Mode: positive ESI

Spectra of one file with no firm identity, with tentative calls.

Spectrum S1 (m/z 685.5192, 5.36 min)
683.330; 187
642.505; 723
642.470; 842
640.473; 92 [C34H68NNaO6P+ loss of C2H7N]
562.514; 279
544.509; 823
430.086; 999
429.077; 536
356.070; 279
356.054; 187
355.036; 92
342.019; 279
297.269; 80
281.043; 92
221.085; 187
164.007; 467 [C2H8NNaO4P+]
146.978; 80
Interpretation: Ion formula probably C36H75N2NaO6P+. This ion alone may not settle the call. Estimated probability 0.69.

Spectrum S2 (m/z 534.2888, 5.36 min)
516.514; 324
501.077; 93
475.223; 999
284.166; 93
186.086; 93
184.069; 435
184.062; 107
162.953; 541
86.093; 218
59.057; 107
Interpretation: Ion formula probably C24H50KNO7P+. This ion alone may not settle the call.

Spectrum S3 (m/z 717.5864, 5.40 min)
717.576; 16
699.568; 131
656.539; 33
656.524; 30
576.566; 999
576.495; 20
574.765; 10
558.557; 192 [C38H72NO+]
496.332; 10
208.208; 122 [C14H26N+]
184.072; 10
Interpretation: Likely the lipid PE-Cer 38:1;O2 (C40H81N2O6P, [M+H]+). Estimated probability 0.77.

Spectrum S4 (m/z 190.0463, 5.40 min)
162.053; 23
144.042; 999 [C4H6N3O3+ loss of CH2O2]
116.050; 93
79.068; 20
Interpretation: [M+H]+ of C5H7N3O5; best candidate, uncertain: Quisqualic acid, NC(Cn1oc(=O)nc1O)C(=O)O. Estimated probability 0.63.
Candidates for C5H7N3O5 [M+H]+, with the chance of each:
  Quisqualic acid, NC(Cn1oc(=O)nc1O)C(=O)O 0.63
  something else 0.37

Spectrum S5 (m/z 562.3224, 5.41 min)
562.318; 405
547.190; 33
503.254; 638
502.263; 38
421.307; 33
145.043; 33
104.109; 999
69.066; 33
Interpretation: The ion is C26H54KNO7P+.

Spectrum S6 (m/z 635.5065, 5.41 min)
635.512; 12 [C34H72N2O6P+ (precursor)]
524.387; 25
524.368; 25
494.553; 23
494.493; 999 [C32H64NO2+]
492.985; 12
476.472; 18
Interpretation: Likely the lipid PE-Cer 32:0;O2 (C34H71N2O6P, [M+H]+). Estimated probability 0.72.

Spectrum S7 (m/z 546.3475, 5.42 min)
546.345; 310
487.276; 988 [C23H45NaO7P+ loss of C3H9N]
487.227; 18
341.293; 19
146.979; 37
104.106; 999 [C5H14NO+]
86.094; 66
Interpretation: A weak lead: LPC 18:0, C26H54NO7P, [M+Na]+. Estimated probability 0.62.

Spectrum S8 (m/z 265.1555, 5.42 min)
223.968; 39
153.105; 34
120.081; 120 [C8H10N+]
107.083; 34
72.080; 999 [C4H10N+]
59.060; 39
55.050; 80
Interpretation: [M+H]+ of C14H20N2O3; probably Valylphenylalanine, CC(C)C(N)C(=O)NC(Cc1ccccc1)C(=O)O or a near isomer. Estimated probability 0.76.
Candidates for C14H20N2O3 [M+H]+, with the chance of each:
  Valylphenylalanine, CC(C)C(N)C(=O)NC(Cc1ccccc1)C(=O)O 0.76
  something else 0.24

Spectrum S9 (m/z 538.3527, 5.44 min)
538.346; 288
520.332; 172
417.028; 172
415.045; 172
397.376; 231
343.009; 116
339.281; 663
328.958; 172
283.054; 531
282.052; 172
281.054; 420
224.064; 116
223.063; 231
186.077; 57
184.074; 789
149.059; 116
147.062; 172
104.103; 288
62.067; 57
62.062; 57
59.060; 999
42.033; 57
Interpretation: Ion formula probably C26H53NO8P+. This ion alone may not settle the call.

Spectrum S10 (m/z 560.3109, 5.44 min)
560.308; 555 [C26H52KNO7P+ (precursor)]
501.231; 712 [C23H43KO7P+ loss of C3H9N]
485.247; 41 [C23H43KO6P+ loss of C3H9NO]
481.328; 17
266.092; 17
162.953; 101
104.107; 999 [C5H14NO+]
86.098; 115 [C5H12N+]
Interpretation: Likely the lipid LPC 18:1 (C26H52NO7P, [M+K]+). Estimated probability 0.88.

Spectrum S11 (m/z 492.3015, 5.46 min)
474.466; 90
351.257; 45
337.286; 67 [C18H42O3P+]
184.073; 999
180.191; 19
86.096; 45 [C5H12N+]
81.070; 22
Interpretation: C24H47NO7P+; most likely C24H46NO7P as [M+H]+. No structure assigned. Estimated probability 0.83.

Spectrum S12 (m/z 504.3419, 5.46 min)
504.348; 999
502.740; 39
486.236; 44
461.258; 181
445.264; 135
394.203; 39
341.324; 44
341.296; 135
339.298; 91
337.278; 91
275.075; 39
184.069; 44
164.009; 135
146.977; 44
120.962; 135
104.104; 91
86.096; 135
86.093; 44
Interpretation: The ion is C26H51NO6P+. This ion alone may not settle the call.

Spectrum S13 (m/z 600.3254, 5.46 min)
542.325; 232 [C28H49NO7P+ loss of C2H2O2]
541.254; 11
524.295; 23
262.053; 655
184.073; 999 [C5H15NO4P+]
124.999; 11
Interpretation: A weak lead: PC 22:5;O, C30H50NO9P, [M+H]+. Estimated probability 0.55.

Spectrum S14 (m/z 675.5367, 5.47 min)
657.573; 37
657.523; 61
657.476; 12
614.460; 12
534.524; 999 [C35H68NO2+]
532.862; 11
516.524; 196
516.498; 123
496.344; 11
350.350; 25
208.201; 61
185.985; 11
Interpretation: Ion formula probably C37H76N2O6P+. Estimated probability 0.68.

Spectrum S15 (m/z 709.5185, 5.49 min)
709.522; 999 [C38H75N2NaO6P+ (precursor)]
691.516; 47 [C38H73N2NaO5P+ loss of H2O]
683.517; 94
683.473; 47
666.483; 139 [C36H70NNaO6P+ loss of C2H5N]
666.411; 23
640.456; 23
586.519; 47 [C36H69NNaO3+]
568.502; 280 [C36H67NNaO2+]
560.467; 20
542.489; 47
164.007; 94 [C2H8NNaO4P+]
120.965; 23
Interpretation: A weak lead: PE-Cer 36:2;O2, C38H75N2O6P, [M+Na]+. This ion alone may not settle the call. Estimated probability 0.68.

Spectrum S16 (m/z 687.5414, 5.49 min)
669.526; 104 [C38H74N2O5P+ loss of H2O]
626.473; 12
546.515; 276
528.516; 999 [C36H66NO+]
364.347; 20
234.225; 20
206.190; 735 [C14H24N+]
189.166; 12
Interpretation: Likely the lipid PE-Cer 36:2;O2 (C38H75N2O6P, [M+H]+). Estimated probability 0.73.

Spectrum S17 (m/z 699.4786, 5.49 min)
699.489; 254 [C36H73KN2O6P+ (precursor)]
681.531; 26
656.426; 17
643.512; 47 [C36H72N2O5P+ loss of HKO]
638.494; 17
600.482; 35
600.441; 17
558.519; 105
558.433; 17
540.523; 329
520.516; 999
502.481; 224
336.319; 17
208.198; 35
206.189; 108 [C14H24N+]
179.984; 61
Interpretation: A weak lead: PE-Cer 34:1;O2, C36H73N2O6P, [M+K]+. This ion alone may not settle the call. Estimated probability 0.55.

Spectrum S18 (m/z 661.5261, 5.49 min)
643.513; 46 [C36H72N2O5P+ loss of H2O]
600.472; 29
520.510; 999 [C34H66NO2+]
502.504; 184
336.328; 11
208.205; 96 [C14H26N+]
Interpretation: Likely the lipid PE-Cer 34:1;O2 (C36H73N2O6P, [M+H]+). Estimated probability 0.72.

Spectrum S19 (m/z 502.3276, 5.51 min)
459.251; 999
441.238; 248
361.269; 499 [C23H37O3+]
361.251; 84 [C19H38O4P+]
339.293; 531
330.277; 37
287.238; 37
269.225; 37
203.184; 37
185.135; 37
164.009; 384 [C4H7NO4P+]
145.996; 37
129.070; 25
121.100; 25
120.967; 166 [C2H2O4P+]
119.084; 37
107.085; 37
98.984; 25
93.071; 37
69.070; 37
62.061; 188 [C2H8NO+]
44.049; 621 [C2H6N+]
Interpretation: The ion is C26H49NO6P+. This ion alone may not settle the call. Estimated probability 0.97.

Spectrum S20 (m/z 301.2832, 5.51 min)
240.233; 999 [C15H30NO+ loss of C2H7NO]
183.176; 40
95.085; 40
95.076; 13
57.070; 27
Interpretation: C17H37N2O2+; most likely C17H36N2O2 as [M+H]+. No structure assigned. Estimated probability 0.81.
Candidates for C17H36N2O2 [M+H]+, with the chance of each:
  lauramidopropyl dimethylamine oxide, CCCCCCCCCCCC(=O)NCCC[N+](C)(C)[O-] 0.49
  something else 0.51

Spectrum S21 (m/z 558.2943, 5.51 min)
558.292; 403 [C26H50KNO7P+ (precursor)]
542.336; 77
499.233; 676
483.293; 25
483.244; 103
483.232; 25
162.956; 253 [C2H5KO4P+]
104.106; 999 [C5H14NO+]
86.094; 128
Interpretation: Ion formula probably C26H50KNO7P+. A better scan would help confirm this. Estimated probability 0.73.

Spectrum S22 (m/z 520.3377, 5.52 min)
520.340; 73 [C26H51NO7P+ (precursor)]
502.331; 27
184.073; 999
104.107; 154 [C5H14NO+]
86.096; 16
Interpretation: A weak lead: LPC 18:2, C26H50NO7P, [M+H]+. Estimated probability 0.66.
